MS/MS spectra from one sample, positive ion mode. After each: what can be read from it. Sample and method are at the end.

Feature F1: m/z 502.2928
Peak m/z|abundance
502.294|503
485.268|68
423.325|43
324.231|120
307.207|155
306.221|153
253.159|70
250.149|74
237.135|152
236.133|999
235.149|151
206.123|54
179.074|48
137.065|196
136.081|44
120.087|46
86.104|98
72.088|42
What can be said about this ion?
Ion formula probably C27H40N3O6+. Retention time: 3.5 min.
Structure candidates for C27H39N3O6 [M+H]+, most likely first: COc1cc(CCC(=O)NCCCN(CCCCN)C(=O)CCc2ccc(O)c(OC)c2)ccc1O (in silico), p=0.09; COc1cc(CCC(=O)NCCCCNCCCNC(=O)CCc2ccc(O)c(OC)c2)ccc1O (in silico), p=0.04; not listed, p=0.87
Annotated peaks: 235.149 = C18H19+; 307.207 = C22H27O+; 485.268 = C27H37N2O6+; 502.294 = C27H40N3O6+ precursor

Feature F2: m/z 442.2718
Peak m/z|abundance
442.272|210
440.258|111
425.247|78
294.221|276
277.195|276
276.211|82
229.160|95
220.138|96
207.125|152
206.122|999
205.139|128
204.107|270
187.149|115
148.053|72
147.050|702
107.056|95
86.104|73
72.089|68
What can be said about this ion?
Ion formula C25H36N3O4+; adduct and structure open. This scan alone may not settle the call. Much of the strong signal is not assigned to this ion. Retention time: 3.5 min.

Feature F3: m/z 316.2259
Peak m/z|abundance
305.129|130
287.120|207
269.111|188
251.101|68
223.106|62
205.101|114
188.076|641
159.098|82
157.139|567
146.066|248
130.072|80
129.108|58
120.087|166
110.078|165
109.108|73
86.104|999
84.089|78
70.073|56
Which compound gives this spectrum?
Ion formula probably C15H30N3O4+. This scan alone may not settle the call. Much of the strong signal is not assigned to this ion. Retention time: 3.3 min.

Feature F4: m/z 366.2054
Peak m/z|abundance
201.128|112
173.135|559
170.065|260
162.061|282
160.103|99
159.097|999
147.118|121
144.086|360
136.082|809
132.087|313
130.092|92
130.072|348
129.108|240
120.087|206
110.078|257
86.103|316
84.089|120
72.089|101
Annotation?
Ion formula probably C18H28N3O5+. This scan alone may not settle the call. Retention time: 3.2 min.

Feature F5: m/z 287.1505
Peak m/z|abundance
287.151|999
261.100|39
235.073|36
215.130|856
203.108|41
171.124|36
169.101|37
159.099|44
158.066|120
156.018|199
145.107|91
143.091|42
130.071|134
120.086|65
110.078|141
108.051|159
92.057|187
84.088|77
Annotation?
Ion formula probably C12H24NaO6+. This scan alone may not settle the call. Retention time: 3.5 min.

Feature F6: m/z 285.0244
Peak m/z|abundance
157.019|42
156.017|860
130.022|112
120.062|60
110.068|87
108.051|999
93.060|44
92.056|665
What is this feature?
Ion formula probably C10H10ClN4O2S+. This scan alone may not settle the call. Much of the strong signal is not assigned to this ion. Retention time: 3.4 min.

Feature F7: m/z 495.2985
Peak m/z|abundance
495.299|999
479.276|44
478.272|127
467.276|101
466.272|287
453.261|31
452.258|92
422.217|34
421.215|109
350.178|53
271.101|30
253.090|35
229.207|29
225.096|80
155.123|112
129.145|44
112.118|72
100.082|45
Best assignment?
Ion C28H39N4O4+, likely [M+H]+ of C28H38N4O4; structure open. Class: Macrolactams. Retention time: 3.2 min.
Structure candidates for C28H38N4O4 [M+H]+, most likely first: O=C1CC2NCCCNCCCCN(CCCN1)C(=O)CCc1ccc(O)c(c1)Oc1ccc2cc1 (in silico), p=0.17; not listed, p=0.83
Annotated peaks: 350.178 = C22H24NO3+; 421.215 = C25H29N2O4+; 452.258 = C26H34N3O4+; 466.272 = C27H36N3O4+; 478.272 = C28H36N3O4+; 495.299 = C28H39N4O4+ precursor

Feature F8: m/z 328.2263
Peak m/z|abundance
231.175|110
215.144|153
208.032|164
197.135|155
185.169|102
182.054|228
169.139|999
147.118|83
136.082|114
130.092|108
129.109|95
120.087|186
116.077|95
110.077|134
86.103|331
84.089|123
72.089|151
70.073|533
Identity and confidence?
Ion formula probably C16H30N3O4+. This scan alone may not settle the call. Much of the strong signal is not assigned to this ion. Retention time: 3.1 min.

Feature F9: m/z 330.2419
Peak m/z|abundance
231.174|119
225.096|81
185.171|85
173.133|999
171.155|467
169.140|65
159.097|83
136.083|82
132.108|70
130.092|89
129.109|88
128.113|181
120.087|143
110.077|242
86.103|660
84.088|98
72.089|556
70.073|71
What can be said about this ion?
Ion formula probably C16H32N3O4+. Much of the strong signal is not assigned to this ion. Retention time: 3.3 min.

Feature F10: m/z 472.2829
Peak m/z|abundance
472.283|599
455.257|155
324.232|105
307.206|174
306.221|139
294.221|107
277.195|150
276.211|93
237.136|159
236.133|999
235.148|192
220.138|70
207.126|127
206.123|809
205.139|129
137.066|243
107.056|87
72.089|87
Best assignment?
Ion formula probably C26H38N3O5+. Retention time: 3.4 min.
Structure candidates for C26H37N3O5 [M+H]+, most likely first: COc1cc(CCC(=O)NCCCN(CCCCN)C(=O)CCc2ccc(O)cc2)ccc1O (in silico), p=0.07; COc1cc(CCC(=O)NCCCCNCCCNC(=O)CCc2ccc(O)cc2)ccc1O (in silico), p=0.03; not listed, p=0.90
Annotated peaks: 235.148 = C18H19+; 455.257 = C26H35N2O5+; 472.283 = C26H38N3O5+ precursor

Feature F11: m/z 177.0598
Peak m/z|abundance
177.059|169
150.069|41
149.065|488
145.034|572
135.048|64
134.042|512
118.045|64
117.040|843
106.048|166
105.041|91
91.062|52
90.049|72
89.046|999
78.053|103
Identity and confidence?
Mass differences fit CO to 149.065, CH4O to 145.034, C2H4O2 to 117.040. Retention time: 3.4 min.

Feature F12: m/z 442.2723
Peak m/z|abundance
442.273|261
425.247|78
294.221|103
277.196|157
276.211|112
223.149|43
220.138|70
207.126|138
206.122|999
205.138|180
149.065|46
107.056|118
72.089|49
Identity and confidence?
Ion formula probably C25H36N3O4+. This scan alone may not settle the call. Much of the strong signal is not assigned to this ion. Retention time: 3.4 min.

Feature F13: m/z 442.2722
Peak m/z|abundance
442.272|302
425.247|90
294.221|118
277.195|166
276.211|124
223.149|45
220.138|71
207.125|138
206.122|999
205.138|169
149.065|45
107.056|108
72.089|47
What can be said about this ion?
Ion formula probably C25H36N3O4+. This scan alone may not settle the call. Much of the strong signal is not assigned to this ion. Retention time: 3.4 min.

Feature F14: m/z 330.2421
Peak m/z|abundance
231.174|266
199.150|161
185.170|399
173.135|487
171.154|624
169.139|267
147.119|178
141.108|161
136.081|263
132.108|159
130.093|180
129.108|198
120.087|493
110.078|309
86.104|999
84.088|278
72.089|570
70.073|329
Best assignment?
Ion formula probably C16H32N3O4+. This scan alone may not settle the call. Much of the strong signal is not assigned to this ion. Retention time: 3.2 min.

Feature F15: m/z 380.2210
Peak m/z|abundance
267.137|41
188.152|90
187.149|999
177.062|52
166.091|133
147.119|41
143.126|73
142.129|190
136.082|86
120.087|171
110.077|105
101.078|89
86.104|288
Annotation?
Ion C19H30N3O5+, likely [M+H]+ of C19H29N3O5; structure open. Class: Polypeptides. Retention time: 3.5 min.
Structure candidates for C19H29N3O5 [M+H]+, most likely first: Thr-Leu-Phe, CC(C)CC(NC(=O)C(N)C(C)O)C(=O)NC(Cc1ccccc1)C(=O)O, p=0.12; Thr-Ile-Phe, CCC(C)C(NC(=O)C(N)C(C)O)C(=O)NC(Cc1ccccc1)C(=O)O, p=0.11; not listed, p=0.77
Annotated peaks: 147.119 = C11H15+; 187.149 = C14H19+

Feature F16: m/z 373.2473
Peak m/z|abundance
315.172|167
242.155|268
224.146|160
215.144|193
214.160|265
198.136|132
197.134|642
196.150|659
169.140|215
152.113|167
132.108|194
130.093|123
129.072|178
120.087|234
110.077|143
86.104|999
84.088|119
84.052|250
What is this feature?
Ion formula probably C17H33N4O5+. Retention time: 3.3 min.

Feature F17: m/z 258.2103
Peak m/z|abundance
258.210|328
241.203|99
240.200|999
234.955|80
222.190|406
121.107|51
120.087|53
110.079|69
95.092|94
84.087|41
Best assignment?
Mass differences fit H2O to 240.200, 2 H2O to 222.190. Retention time: 3.3 min.

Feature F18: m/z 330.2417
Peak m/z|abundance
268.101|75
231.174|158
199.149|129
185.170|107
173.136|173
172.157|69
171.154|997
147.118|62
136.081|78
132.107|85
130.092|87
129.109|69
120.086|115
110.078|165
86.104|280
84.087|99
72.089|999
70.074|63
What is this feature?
Ion formula probably C16H32N3O4+. Much of the strong signal is not assigned to this ion. Retention time: 3.2 min.

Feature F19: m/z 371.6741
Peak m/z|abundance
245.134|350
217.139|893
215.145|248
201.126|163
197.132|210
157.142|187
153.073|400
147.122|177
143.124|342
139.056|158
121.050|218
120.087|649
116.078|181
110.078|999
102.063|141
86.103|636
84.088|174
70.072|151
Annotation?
Unassigned. Retention time: 3.5 min.

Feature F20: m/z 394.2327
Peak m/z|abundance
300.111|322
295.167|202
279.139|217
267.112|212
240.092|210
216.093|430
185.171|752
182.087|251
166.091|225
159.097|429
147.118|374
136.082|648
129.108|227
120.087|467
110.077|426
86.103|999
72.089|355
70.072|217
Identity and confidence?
Ion formula probably C20H32N3O5+. This scan alone may not settle the call. Retention time: 3.2 min.

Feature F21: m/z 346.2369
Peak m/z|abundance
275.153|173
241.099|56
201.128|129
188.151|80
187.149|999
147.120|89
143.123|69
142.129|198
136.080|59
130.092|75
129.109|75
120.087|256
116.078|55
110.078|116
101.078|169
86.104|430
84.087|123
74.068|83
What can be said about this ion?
Ion C16H32N3O5+, likely [M+H]+ of C16H31N3O5; structure open. Retention time: 3.3 min.

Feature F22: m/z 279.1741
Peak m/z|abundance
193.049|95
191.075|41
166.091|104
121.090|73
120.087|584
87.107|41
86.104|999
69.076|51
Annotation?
Ion formula probably C15H23N2O3+. This scan alone may not settle the call. Much of the strong signal is not assigned to this ion. Retention time: 3.2 min.

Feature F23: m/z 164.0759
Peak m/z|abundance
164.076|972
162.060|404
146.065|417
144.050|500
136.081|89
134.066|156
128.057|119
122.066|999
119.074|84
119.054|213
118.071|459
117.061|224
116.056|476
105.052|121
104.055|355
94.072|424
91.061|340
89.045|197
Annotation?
Ion formula probably C6H14NO2S+. This scan alone may not settle the call. Much of the strong signal is not assigned to this ion. Retention time: 3.2 min.

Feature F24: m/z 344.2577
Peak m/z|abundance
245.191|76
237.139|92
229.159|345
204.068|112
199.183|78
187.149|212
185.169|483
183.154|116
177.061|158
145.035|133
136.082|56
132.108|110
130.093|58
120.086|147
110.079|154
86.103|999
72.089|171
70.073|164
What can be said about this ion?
Ion formula probably C17H34N3O4+. This scan alone may not settle the call. Much of the strong signal is not assigned to this ion. Retention time: 3.5 min.

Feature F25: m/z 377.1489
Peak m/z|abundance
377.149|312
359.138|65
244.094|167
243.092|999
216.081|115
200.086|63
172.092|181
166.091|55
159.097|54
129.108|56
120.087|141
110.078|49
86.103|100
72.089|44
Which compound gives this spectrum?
Tentatively Riboflavin, Cc1cc2nc3c(=O)[nH]c(=O)nc-3n(CC(O)C(O)C(O)CO)c2cc1C (C17H20N4O6, [M+H]+). Class: Pteridines and derivatives. This scan alone may not settle the call. Retention time: 3.2 min.
Structure candidates for C17H20N4O6 [M+H]+, most likely first: Riboflavin, Cc1cc2nc3c(=O)[nH]c(=O)nc-3n(CC(O)C(O)C(O)CO)c2cc1C, p=0.51; Cc1ccc2c(nc3c(=O)[nH]c(=O)nc-3n2CC(O)C(O)C(O)CO)c1C, p=0.08; not listed, p=0.41
Annotated peaks: 216.081 = C16H10N+; 359.138 = C17H19N4O5+; 377.149 = C17H21N4O6+ precursor

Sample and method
Species: Mus musculus
Instrument: impact
Infection phase: pre
Treatment: Trypanosoma cruzi infection (CL+Luc)
Method: LC-MS C18 positive ESI, maXis Impact
Health: Chagas disease (infected)
Latitude and longitude as deposited: 32.84 N, 117.26 W
Time: day 0 post-infection
Material: feces
Extract: 50% methanol
